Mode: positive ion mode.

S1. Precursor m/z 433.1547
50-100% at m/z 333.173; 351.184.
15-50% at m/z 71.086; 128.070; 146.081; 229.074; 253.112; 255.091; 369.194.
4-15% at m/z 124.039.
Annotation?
By mass alone: 146.081 C6H12NO3+, 128.070 C6H10NO2+, 124.039 C6H6NO2+, 71.086 C5H11+. Observed at 3.8 min.

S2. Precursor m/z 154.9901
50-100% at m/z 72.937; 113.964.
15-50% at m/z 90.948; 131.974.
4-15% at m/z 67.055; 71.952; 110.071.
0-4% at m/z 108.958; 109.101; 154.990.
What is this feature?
Reads as inorganic or metal-containing ion. Estimated probability 0.80. Observed at 3.8 min.

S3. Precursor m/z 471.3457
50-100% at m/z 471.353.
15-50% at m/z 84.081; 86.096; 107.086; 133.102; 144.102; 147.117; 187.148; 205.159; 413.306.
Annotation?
By mass alone: 147.117 C11H15+, 144.102 C7H14NO2+, 133.102 C10H13+, 107.086 C8H11+, 86.096 C5H12N+, 84.081 C5H10N+. Observed at 3.7 min.

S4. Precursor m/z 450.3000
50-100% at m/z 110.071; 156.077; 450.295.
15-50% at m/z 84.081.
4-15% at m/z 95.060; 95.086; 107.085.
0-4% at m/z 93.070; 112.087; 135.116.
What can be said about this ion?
By mass alone: 156.077 C6H10N3O2+, 110.071 C5H8N3+, 84.081 C5H10N+. Observed at 3.8 min.

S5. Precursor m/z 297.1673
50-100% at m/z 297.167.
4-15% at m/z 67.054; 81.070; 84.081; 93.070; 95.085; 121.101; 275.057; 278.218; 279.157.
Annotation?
Neutral losses: H2O to 279.157. By mass alone: 121.101 C9H13+, 95.085 C7H11+, 93.070 C7H9+, 84.081 C5H10N+, 81.070 C6H9+, 67.054 C5H7+. Observed at 3.7 min.

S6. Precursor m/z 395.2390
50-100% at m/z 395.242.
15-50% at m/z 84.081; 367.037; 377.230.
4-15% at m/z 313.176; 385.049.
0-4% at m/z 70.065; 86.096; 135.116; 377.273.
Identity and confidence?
By mass alone: 135.116 C10H15+, 86.096 C5H12N+, 84.081 C5H10N+, 70.065 C4H8N+. Observed at 3.6 min.

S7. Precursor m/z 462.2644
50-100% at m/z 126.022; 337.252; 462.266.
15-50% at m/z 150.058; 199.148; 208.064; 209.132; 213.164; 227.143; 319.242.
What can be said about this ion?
Tentative composition C26H40NO4S+. Estimated probability 0.64. Observed at 3.6 min.
Fragment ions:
- 462.266 precursor
- 337.252 C24H33O+ (C2H7NO3S lost)
- 319.242 C24H31+ (C2H9NO4S lost)
- 227.143 C16H19O+
- 213.164 C16H21+
- 209.132 C16H17+
- 208.064 C7H14NO4S+
- 199.148 C15H19+
- 150.058 C5H12NO2S+
- 126.022 C2H8NO3S+

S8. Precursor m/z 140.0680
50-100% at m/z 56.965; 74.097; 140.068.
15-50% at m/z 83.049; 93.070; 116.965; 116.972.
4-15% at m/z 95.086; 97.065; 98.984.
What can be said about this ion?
Tentative composition C5H11NNaO2+. This spectrum alone may not be enough to confirm it. Much of the strong signal is not assigned to this ion. Observed at 3.8 min.

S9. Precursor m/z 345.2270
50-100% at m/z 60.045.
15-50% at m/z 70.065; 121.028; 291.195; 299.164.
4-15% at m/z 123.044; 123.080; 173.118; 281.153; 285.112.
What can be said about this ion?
Neutral losses: 3 H2O to 291.195. By mass alone: 173.118 C9H17O3+, 123.080 C8H11O+, 123.044 C7H7O2+, 70.065 C4H8N+, 60.045 C2H6NO+. Observed at 3.7 min.

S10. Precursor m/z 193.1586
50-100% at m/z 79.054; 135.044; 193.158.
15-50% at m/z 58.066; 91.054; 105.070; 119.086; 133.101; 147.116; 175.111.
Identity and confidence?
Ion formula C13H21O+; adduct and structure open. Estimated probability 0.99. Observed at 3.7 min.
Fragment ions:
- 193.158 precursor
- 147.116 C11H15+ (C2H6O lost)
- 133.101 C10H13+ (C3H8O lost)
- 119.086 C9H11+ (C4H10O lost)
- 105.070 C8H9+ (C5H12O lost)
- 91.054 C7H7+ (C6H14O lost)
- 79.054 C6H7+ (C7H14O lost)

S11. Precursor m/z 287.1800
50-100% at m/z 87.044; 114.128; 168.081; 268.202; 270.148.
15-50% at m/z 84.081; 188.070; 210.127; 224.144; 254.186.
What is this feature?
By mass alone: 114.128 C7H16N+, 87.044 C4H7O2+, 84.081 C5H10N+. Observed at 3.7 min.

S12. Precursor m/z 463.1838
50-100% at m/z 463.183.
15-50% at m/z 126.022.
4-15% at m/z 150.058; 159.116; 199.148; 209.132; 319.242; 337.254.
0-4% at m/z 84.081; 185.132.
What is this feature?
Likely Diferuloyl putrescine, COc1cc(C=CC(=O)NCCCCNC(=O)C=Cc2ccc(O)c(OC)c2)ccc1O (C24H28N2O6, [M+Na]+). Likely class: Cinnamic acids and derivatives. Another ion of the same compound would help confirm this. Estimated probability 0.89. Observed at 3.7 min.
Fragment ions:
- 463.183 precursor
- 209.132 C16H17+
- 199.148 C15H19+
- 185.132 C14H17+
- 159.116 C12H15+
- 84.081 C5H10N+

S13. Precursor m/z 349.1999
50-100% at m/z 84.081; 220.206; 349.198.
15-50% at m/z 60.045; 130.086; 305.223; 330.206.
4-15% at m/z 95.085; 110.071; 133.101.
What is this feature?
By mass alone: 133.101 C10H13+, 130.086 C6H12NO2+, 110.071 C5H8N3+, 95.085 C7H11+, 84.081 C5H10N+, 60.045 C2H6NO+. Observed at 3.8 min.

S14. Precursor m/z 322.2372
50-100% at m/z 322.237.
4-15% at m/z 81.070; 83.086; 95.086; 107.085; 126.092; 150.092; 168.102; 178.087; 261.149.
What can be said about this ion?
C19H32NO3+; most likely C19H31NO3 as [M+H]+. No structure assigned. Estimated probability 0.82. Observed at 3.6 min.
Ranked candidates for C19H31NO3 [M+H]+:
- CCC(=O)C1=CN(CC(C)C)C(C(C)=CC(C)C)C(C)(O)C1=O (in silico) 12%
- not listed 88%
Fragment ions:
- 322.237 precursor
- 178.087 C10H12NO2+ (C9H20O lost)
- 168.102 C9H14NO2+ (C10H18O lost)
- 150.092 C9H12NO+ (C10H20O2 lost)
- 126.092 C7H12NO+ (C12H20O2 lost)
- 107.085 C8H11+
- 95.086 C7H11+
- 83.086 C6H11+
- 81.070 C6H9+

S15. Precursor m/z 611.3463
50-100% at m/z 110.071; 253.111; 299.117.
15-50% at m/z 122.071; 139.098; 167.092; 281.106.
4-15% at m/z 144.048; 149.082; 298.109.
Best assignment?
Ranked ion formulas (unconfirmed): C30H51N4O7S+ 0.12. By mass alone: 139.098 C6H11N4+, 122.071 C6H8N3+, 110.071 C5H8N3+. Observed at 3.8 min.

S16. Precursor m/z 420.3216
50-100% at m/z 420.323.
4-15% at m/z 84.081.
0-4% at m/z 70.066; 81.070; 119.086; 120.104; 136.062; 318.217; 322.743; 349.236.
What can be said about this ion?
Tentative composition C24H42N3O3+. A better scan would help confirm this. Estimated probability 0.73. Observed at 3.8 min.
Fragment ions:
- 420.323 precursor
- 349.236 C19H31N3O3+•
- 318.217 C18H28N3O2+ (C6H14O lost)
- 119.086 C9H11+
- 84.081 C5H10N+
- 81.070 C6H9+
- 70.066 C4H8N+

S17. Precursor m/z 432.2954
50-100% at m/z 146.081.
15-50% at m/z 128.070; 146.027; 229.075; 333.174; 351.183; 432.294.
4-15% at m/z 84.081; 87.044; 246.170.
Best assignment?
Tentative composition C22H42NO7+. A better scan would help confirm this. Estimated probability 0.73. Observed at 3.8 min.
Fragment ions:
- 432.294 precursor
- 246.170 C12H24NO4+ (C10H18O3 lost)
- 146.081 C6H12NO3+
- 128.070 C6H10NO2+
- 87.044 C4H7O2+
- 84.081 C5H10N+

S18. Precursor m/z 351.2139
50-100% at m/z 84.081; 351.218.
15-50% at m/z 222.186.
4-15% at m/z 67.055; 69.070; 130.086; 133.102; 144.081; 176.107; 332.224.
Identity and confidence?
By mass alone: 144.081 C10H10N+, 130.086 C6H12NO2+, 84.081 C5H10N+, 69.070 C5H9+, 67.055 C5H7+. Observed at 3.6 min.

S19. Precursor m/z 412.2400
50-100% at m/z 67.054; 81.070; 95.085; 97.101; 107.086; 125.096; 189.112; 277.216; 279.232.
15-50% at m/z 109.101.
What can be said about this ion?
By mass alone: 125.096 C8H13O+, 109.101 C8H13+, 107.086 C8H11+, 97.101 C7H13+, 95.085 C7H11+, 81.070 C6H9+, 67.054 C5H7+. Observed at 3.8 min.

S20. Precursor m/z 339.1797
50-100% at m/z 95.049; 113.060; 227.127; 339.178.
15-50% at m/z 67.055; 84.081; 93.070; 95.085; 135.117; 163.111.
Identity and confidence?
By mass alone: 163.111 C11H15O+, 135.117 C10H15+, 113.060 C6H9O2+, 95.085 C7H11+, 95.049 C6H7O+, 93.070 C7H9+, 84.081 C5H10N+, 67.055 C5H7+. Observed at 3.7 min.

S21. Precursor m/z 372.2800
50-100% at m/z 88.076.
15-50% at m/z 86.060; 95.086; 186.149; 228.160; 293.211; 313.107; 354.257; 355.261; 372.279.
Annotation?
By mass alone: 95.086 C7H11+, 88.076 C4H10NO+, 86.060 C4H8NO+. Observed at 3.8 min.

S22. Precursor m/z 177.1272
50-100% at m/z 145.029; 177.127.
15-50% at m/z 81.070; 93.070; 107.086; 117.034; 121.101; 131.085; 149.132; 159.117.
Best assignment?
Ion formula C12H17O+; adduct and structure open. Estimated probability 1.00. Observed at 3.8 min.
Fragment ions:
- 177.127 precursor
- 159.117 C12H15+ (H2O lost)
- 149.132 C11H17+ (CO lost)
- 131.085 C10H11+ (C2H6O lost)
- 121.101 C9H13+ (C3H4O lost)
- 107.086 C8H11+ (C4H6O lost)
- 93.070 C7H9+ (C5H8O lost)
- 81.070 C6H9+ (C6H8O lost)

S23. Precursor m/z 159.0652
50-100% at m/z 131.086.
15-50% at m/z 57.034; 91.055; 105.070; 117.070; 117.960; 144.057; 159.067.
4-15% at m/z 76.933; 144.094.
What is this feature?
Tentative composition C7H11O4+. A better scan would help confirm this. Observed at 3.7 min.

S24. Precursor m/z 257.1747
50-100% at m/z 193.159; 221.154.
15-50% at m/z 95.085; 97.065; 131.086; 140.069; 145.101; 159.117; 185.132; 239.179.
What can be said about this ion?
Neutral losses: 2 H2O to 221.154, CH2O2 + H2O to 193.159. By mass alone: 97.065 C6H9O+, 95.085 C7H11+. Observed at 3.7 min.

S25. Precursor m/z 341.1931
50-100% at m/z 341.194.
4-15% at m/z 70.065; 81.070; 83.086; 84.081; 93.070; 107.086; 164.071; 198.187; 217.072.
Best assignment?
By mass alone: 107.086 C8H11+, 93.070 C7H9+, 84.081 C5H10N+, 83.086 C6H11+, 81.070 C6H9+, 70.065 C4H8N+. Observed at 3.6 min.

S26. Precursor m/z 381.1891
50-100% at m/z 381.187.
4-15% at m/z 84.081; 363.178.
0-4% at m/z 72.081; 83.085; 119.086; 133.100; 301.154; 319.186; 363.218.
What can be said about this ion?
Ranked ion formulas (unconfirmed): C19H26N4NaO3+ 0.14. Neutral losses: H2O to 363.178. By mass alone: 133.100 C10H13+, 119.086 C9H11+, 84.081 C5H10N+, 83.085 C6H11+, 72.081 C4H10N+. Observed at 3.7 min.

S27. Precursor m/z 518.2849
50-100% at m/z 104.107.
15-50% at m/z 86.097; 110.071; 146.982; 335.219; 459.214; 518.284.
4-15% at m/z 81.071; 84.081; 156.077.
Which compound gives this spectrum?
C23H46NNaO8P+; most likely C23H46NO8P as [M+Na]+. No structure assigned. Likely class: Glycerophospholipids. Estimated probability 0.80. Observed at 3.7 min.
Fragment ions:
- 518.284 precursor
- 335.219 C18H32NaO4+ (C5H14NO4P lost)
- 146.982 C2H5NaO4P+
- 104.107 C5H14NO+
- 86.097 C5H12N+
- 84.081 C5H10N+
- 81.071 C6H9+

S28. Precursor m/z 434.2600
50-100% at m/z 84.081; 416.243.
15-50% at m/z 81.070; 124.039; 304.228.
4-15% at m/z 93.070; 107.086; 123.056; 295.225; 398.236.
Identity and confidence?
By mass alone: 124.039 C6H6NO2+, 123.056 C6H7N2O+, 107.086 C8H11+, 93.070 C7H9+, 84.081 C5H10N+, 81.070 C6H9+. Observed at 3.8 min.

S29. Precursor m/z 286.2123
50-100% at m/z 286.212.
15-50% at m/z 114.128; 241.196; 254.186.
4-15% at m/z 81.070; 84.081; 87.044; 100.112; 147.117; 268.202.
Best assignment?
Tentative composition C14H28N3O3+. This spectrum alone may not be enough to confirm it. Estimated probability 0.59. Observed at 3.7 min.
Fragment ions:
- 286.212 precursor
- 268.202 C14H26N3O2+ (H2O lost)
- 254.186 C13H24N3O2+ (CH4O lost)
- 147.117 C11H15+ (C3H13N3O3 lost)
- 114.128 C7H16N+ (C7H12N2O3 lost)
- 100.112 C6H14N+ (C8H14N2O3 lost)
- 87.044 C4H7O2+ (C10H21N3O lost)
- 84.081 C5H10N+
- 81.070 C6H9+

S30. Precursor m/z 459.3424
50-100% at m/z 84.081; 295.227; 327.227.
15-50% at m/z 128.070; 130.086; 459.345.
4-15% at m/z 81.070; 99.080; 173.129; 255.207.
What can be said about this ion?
C24H47N2O6+; most likely C24H46N2O6 as [M+H]+. No structure assigned. Likely class: Carboxylic acids and derivatives. Estimated probability 0.74. Observed at 3.7 min.
Fragment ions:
- 459.345 precursor
- 327.227 C17H31N2O4+ (C7H16O2 lost)
- 295.227 C18H31O3+ (C6H16N2O3 lost)
- 255.207 C14H27N2O2+
- 173.129 C8H17N2O2+
- 130.086 C6H12NO2+
- 128.070 C6H10NO2+
- 99.080 C6H11O+
- 84.081 C5H10N+
- 81.070 C6H9+

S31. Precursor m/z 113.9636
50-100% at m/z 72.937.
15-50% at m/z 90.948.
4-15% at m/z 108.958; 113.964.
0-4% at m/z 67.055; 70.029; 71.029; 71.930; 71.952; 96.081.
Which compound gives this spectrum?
Reads as iron adduct ion (FeC2H4NO+). Estimated probability 0.97. Observed at 3.7 min.

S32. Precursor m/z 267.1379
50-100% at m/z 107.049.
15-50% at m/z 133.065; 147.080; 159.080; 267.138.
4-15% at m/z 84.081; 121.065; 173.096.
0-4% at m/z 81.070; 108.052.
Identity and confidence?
C18H19O2+; most likely C18H18O2 as [M+H]+. No structure assigned. Estimated probability 0.78. Observed at 3.7 min.
Ranked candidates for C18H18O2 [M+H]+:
- 4b,5,6,10b,11,12-hexahydrochrysene-2,8-diol, Oc1ccc2c(c1)CCC1c3ccc(O)cc3CCC21 8%
- Oc1ccc2c(c1)CCC1(C2)Cc2ccc(O)cc2C1 5%
- Oc1ccc2c(c1)CC1(CC2)Cc2ccc(O)cc2C1 4%
- not listed 83%
Fragment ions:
- 267.138 precursor
- 173.096 C12H13O+ (C6H6O lost)
- 159.080 C11H11O+ (C7H8O lost)
- 147.080 C10H11O+ (C8H8O lost)
- 133.065 C9H9O+ (C9H10O lost)
- 121.065 C8H9O+ (C10H10O lost)
- 107.049 C7H7O+ (C11H12O lost)

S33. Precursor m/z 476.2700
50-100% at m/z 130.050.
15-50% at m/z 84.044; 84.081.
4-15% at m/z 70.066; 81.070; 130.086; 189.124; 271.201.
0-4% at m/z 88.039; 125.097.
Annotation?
By mass alone: 130.086 C6H12NO2+, 130.050 C5H8NO3+, 84.081 C5H10N+, 84.044 C4H6NO+, 81.070 C6H9+, 70.066 C4H8N+. Observed at 3.7 min.

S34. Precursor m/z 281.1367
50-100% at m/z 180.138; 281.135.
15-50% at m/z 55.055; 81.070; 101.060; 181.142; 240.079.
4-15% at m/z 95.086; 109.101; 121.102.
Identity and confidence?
By mass alone: 121.102 C9H13+, 109.101 C8H13+, 101.060 C5H9O2+, 95.086 C7H11+, 81.070 C6H9+, 55.055 C4H7+. Observed at 3.8 min.

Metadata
Source: Mus musculus
Acquired on: Q Exactive
Study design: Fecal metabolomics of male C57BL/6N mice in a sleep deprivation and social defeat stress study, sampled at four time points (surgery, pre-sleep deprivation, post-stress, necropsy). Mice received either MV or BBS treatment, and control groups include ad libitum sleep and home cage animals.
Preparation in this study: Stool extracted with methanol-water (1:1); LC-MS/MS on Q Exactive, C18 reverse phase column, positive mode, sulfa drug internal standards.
Strain: C57BL/6N
Extract: methanol-water (1:1)
Sleep: sleep deprivation
Treatment: MV
Time: necropsy
Latitude and longitude as deposited: 42.06 N, 87.67 W
Method: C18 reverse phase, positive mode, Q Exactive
Material: stool
Study: ONR Primary - Stool
